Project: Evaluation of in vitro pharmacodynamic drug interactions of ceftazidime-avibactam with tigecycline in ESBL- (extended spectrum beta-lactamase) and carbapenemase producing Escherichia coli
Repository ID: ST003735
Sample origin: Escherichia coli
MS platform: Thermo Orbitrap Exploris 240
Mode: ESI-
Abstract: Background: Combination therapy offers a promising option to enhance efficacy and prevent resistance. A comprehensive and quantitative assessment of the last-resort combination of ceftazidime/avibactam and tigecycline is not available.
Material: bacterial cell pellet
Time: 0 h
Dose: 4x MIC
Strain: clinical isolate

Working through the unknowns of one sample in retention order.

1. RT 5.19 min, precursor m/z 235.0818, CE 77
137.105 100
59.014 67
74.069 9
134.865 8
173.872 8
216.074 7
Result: Neutral losses: H3PO4 to 137.105. The spectrum may be mixed.

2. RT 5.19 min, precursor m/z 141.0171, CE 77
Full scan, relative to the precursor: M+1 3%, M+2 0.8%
59.014 100 C2H3O2- loss of C2H3NaO2
Result: Tentative composition C4H6NaO4-. This ion alone may not settle the call.

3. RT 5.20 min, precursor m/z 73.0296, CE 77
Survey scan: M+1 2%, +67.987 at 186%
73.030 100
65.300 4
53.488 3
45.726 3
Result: Ion formula C3H5O2-; adduct and structure open. This scan alone may not settle the call.

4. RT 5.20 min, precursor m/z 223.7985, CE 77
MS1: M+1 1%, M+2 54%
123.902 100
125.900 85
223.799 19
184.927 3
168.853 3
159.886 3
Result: Likely inorganic or metal-containing ion.

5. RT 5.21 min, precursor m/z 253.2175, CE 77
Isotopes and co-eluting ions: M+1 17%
253.217 100 C16H29O2- (precursor)
209.155 14 C13H21O2- loss of C3H8
75.792 6
108.559 5
Result: C16H29O2-; most likely C16H30O2 as [M-H]-. No structure assigned. This scan alone may not settle the call.

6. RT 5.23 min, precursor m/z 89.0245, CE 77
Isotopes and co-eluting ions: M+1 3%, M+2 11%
89.025 100 C3H5O3- (precursor)
43.019 41 C2H3O- loss of CH2O2
78.791 9
61.557 8
Result: Ion formula C3H5O3-; adduct and structure open. This scan alone may not settle the call.

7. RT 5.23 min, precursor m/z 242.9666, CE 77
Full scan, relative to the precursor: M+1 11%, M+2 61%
59.014 100 C2H3O2-
153.031 27
140.048 8
202.725 7
66.109 7
Result: Tentative composition C9H8BrO3-. This scan alone may not settle the call.

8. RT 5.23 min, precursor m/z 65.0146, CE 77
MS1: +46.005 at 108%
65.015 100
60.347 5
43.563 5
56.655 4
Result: Tentative composition C3HN2-. This scan alone may not settle the call.

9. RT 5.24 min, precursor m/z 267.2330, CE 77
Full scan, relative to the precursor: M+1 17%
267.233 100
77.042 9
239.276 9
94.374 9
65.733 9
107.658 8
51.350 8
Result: Tentative composition C17H31O2-. This scan alone may not settle the call.

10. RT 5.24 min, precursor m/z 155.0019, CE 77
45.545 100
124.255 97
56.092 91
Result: Tentative composition C3H7O5S-. This ion alone may not settle the call.

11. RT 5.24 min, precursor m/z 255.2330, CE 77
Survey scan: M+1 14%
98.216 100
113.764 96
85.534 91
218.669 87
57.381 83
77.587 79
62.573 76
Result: Ion formula C16H31O2-; adduct and structure open. This scan alone may not settle the call. Some main peaks are unassigned, so the spectrum may be mixed.

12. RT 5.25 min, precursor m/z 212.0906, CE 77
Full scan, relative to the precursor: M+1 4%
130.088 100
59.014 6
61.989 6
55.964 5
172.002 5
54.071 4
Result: Not annotated.

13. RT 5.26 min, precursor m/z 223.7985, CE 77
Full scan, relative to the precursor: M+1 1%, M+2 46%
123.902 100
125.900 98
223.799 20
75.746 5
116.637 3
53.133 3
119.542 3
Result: Likely inorganic or metal-containing ion. This scan alone may not settle the call.

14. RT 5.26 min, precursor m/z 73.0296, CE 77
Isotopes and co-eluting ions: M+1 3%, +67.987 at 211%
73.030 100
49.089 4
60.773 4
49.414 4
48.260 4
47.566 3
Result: Ion formula C3H5O2-; adduct and structure open. This scan alone may not settle the call.

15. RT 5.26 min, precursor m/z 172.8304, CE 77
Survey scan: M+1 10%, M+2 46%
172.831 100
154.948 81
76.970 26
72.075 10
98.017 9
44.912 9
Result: Likely inorganic or metal-containing ion.
